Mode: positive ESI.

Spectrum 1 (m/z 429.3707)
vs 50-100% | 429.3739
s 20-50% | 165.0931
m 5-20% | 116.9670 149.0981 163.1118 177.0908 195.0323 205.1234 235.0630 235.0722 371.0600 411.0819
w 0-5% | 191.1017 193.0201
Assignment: Best ion formula, uncertain: C29H49O2+. This scan alone may not settle the call. tR 8.7 min.

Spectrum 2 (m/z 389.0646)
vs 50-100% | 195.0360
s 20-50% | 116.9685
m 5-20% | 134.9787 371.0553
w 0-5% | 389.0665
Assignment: The ion at 195.0360 would be the monomer if this is a proton-bound dimer. Neutral losses: H2O to 371.0553. No formula scored well. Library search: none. tR 0.9 min.

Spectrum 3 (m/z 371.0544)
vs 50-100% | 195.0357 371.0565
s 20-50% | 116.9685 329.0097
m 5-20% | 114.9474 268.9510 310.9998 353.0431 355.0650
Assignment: Likely metal adduct ion. tR 8.1 min.

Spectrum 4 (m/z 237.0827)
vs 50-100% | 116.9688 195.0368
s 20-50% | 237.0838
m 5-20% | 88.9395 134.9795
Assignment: Reads as calcium adduct ion (CaC8H21O3S+). tR 8.6 min.

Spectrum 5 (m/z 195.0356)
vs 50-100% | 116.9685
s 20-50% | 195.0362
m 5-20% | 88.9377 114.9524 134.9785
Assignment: Likely inorganic or metal-containing ion. tR 1.1 min.

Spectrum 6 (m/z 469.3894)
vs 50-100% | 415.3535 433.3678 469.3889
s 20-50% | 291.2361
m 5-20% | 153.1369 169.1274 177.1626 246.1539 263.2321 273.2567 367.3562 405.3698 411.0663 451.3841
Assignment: Best ion formula, uncertain: C28H53O5+. This scan alone may not settle the call. tR 1.9 min.

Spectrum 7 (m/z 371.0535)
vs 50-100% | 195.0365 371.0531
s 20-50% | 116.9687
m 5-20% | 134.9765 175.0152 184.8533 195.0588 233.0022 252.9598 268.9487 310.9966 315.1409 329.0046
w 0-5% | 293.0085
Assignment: Likely metal adduct ion. tR 1.0 min.

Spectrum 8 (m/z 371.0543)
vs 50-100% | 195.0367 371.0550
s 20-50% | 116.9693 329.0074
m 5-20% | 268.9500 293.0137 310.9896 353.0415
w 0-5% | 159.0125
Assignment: Likely metal adduct ion. tR 7.8 min.

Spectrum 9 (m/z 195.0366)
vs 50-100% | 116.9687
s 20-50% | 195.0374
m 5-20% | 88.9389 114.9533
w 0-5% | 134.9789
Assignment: Likely inorganic or metal-containing ion. tR 7.3 min.

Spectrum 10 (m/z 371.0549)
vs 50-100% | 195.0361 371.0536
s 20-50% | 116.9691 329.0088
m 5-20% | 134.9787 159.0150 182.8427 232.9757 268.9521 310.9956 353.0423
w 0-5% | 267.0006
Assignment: Likely metal adduct ion. tR 3.1 min.

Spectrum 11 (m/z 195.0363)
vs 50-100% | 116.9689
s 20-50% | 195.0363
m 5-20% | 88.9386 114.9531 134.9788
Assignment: Likely inorganic or metal-containing ion. tR 8.7 min.

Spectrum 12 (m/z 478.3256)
vs 50-100% | 337.2729 [C21H37O3+] 478.3305 [C24H49NO6P+ precursor]
s 20-50% | 460.2801
m 5-20% | 184.0799 306.2759 414.3297 417.2328 419.2551 [C21H40O6P+ (C3H9N lost)] 450.2057 460.1785
Assignment: Best ion formula, uncertain: C24H49NO6P+. This scan alone may not settle the call. tR 1.5 min.

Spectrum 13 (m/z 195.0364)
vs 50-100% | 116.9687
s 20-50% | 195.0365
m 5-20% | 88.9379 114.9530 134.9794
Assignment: Likely inorganic or metal-containing ion. tR 2.9 min.

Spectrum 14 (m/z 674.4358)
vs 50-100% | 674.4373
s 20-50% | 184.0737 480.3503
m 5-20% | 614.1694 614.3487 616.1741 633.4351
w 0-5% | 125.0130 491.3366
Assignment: Formula candidates: C33H66NNaO9P+ (65% of fragment height). Top candidate: [M+Na]+ of C33H66NO9P. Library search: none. tR 2.1 min.

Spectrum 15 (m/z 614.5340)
vs 50-100% | 281.2482 [C18H33O2+] 317.2701 [C18H37O4+] 561.4832 579.4966 [C36H67O5+ (H2O + NH3 lost)] 597.5079 [C36H69O6+ (NH3 lost)]
s 20-50% | 245.2258 [C18H29+] 263.2369 [C18H31O+] 299.2578 [C18H35O3+] 614.5306 [C36H72NO6+ precursor]
m 5-20% | 143.1054 179.1427 [C12H19O+] 181.1565 563.3460 579.5212
Assignment: C36H72NO6+; most likely C36H68O6 as [M+NH4]+. No structure assigned. tR 3.3 min.

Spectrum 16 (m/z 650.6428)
vs 50-100% | 632.6319 [C42H82NO2+ (H2O lost)] 650.6426 [C42H84NO3+ precursor]
m 5-20% | 266.2834 [C18H36N+] 284.2928 614.6174
Assignment: Tentatively the lipid Cer 42:1;O2 (C42H83NO3, [M+H]+). tR 8.6 min.

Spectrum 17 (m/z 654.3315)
vs 50-100% | 637.3077 [C33H51O8P2+ (NH3 lost)]
s 20-50% | 581.2426 [C29H43O8P2+ (C4H11N lost)]
m 5-20% | 525.1776 654.3309 [C33H54NO8P2+ precursor]
Assignment: [M+NH4]+ of C33H50O8P2; best candidate, uncertain: CC(C)(C)c1ccc(OP2(=O)OCC3(CO2)COP(=O)(Oc2ccc(C(C)(C)C)cc2C(C)(C)C)OC3)c(C(C)(C)C)c1. tR 2.8 min.
Chance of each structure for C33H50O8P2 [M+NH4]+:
  CC(C)(C)c1ccc(OP2(=O)OCC3(CO2)COP(=O)(Oc2ccc(C(C)(C)C)cc2C(C)(C)C)OC3)c(C(C)(C)C)c1: 0.63
  other: 0.37

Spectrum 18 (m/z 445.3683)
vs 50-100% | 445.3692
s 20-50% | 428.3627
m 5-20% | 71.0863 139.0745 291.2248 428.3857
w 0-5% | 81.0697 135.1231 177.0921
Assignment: Best ion formula, uncertain: C29H49O3+. This scan alone may not settle the call. tR 5.4 min.

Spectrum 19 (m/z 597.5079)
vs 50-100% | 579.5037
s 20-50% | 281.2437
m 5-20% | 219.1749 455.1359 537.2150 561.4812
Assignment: Best ion formula, uncertain: C36H69O6+. Another ion of the same compound would help confirm this. tR 2.9 min.

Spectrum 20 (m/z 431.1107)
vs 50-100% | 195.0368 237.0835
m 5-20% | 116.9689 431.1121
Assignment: Formula candidates: C17H23N2O9S+ (84% of fragment height). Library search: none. tR 8.5 min.

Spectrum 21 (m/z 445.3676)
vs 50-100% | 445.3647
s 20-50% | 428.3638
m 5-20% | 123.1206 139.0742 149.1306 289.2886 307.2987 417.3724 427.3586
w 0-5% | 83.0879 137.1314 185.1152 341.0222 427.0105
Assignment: Neutral losses: H2O to 427.3586, CO to 417.3724. No formula scored well. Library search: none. tR 5.6 min.

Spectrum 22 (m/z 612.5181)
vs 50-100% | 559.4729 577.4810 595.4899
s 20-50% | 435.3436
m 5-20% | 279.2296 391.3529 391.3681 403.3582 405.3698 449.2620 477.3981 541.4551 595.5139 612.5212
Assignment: Best ion formula, uncertain: C36H70NO6+. Another ion of the same compound would help confirm this. tR 2.4 min.

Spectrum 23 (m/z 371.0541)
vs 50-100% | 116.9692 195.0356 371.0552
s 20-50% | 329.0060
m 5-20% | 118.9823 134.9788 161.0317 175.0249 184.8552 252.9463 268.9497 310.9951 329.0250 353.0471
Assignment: Likely metal adduct ion. tR 0.7 min.

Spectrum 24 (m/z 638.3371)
vs 50-100% | 621.3109 [C33H51O7P2+ (NH3 lost)]
s 20-50% | 509.1856 [C25H35O7P2+] 565.2483 [C29H43O7P2+ (C4H11N lost)]
m 5-20% | 223.0521 [C11H12O3P+] 271.2061 [C19H27O+] 279.1149 [C15H20O3P+] 335.1780 453.1230 [C21H27O7P2+] 638.3369 [C33H54NO7P2+ precursor]
Assignment: Best ion formula, uncertain: C33H54NO7P2+. tR 4.7 min.
Chance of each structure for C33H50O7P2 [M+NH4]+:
  CC(C)(C)c1ccc(OP2OCC3(CO2)COP(=O)(Oc2ccc(C(C)(C)C)cc2C(C)(C)C)OC3)c(C(C)(C)C)c1: 0.39
  other: 0.61

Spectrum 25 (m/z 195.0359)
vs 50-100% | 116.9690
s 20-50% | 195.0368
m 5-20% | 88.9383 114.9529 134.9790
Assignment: Likely inorganic or metal-containing ion. tR 3.4 min.

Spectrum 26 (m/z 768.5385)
vs 50-100% | 376.2601 [C21H34N3O3+] 393.2866 [C21H37N4O3+]
m 5-20% | 751.5117 [C42H67N6O6+ (NH3 lost)] 768.5378 [C42H70N7O6+ precursor]
Assignment: Best ion formula, uncertain: C42H70N7O6+. Another ion of the same compound would help confirm this. tR 0.6 min.

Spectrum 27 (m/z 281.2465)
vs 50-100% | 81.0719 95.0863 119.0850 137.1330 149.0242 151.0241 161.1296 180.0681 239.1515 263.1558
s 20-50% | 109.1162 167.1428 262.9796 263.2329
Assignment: Fragments with one fitting formula: 137.1330 C10H17+, 95.0863 C7H11+. No formula scored well. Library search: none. tR 3.2 min.

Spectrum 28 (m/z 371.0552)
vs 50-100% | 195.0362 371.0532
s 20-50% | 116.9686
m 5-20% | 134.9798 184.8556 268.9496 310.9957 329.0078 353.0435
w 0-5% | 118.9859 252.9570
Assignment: Likely metal adduct ion. tR 8.5 min.

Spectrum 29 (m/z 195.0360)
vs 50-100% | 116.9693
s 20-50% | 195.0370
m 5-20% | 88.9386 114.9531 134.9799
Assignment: Likely inorganic or metal-containing ion. tR 8.4 min.

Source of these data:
Organism: Homo sapiens
Study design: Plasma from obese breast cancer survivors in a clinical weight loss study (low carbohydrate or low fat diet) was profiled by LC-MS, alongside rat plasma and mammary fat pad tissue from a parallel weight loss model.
Method: QTOF positive mode
Material: plasma
Study: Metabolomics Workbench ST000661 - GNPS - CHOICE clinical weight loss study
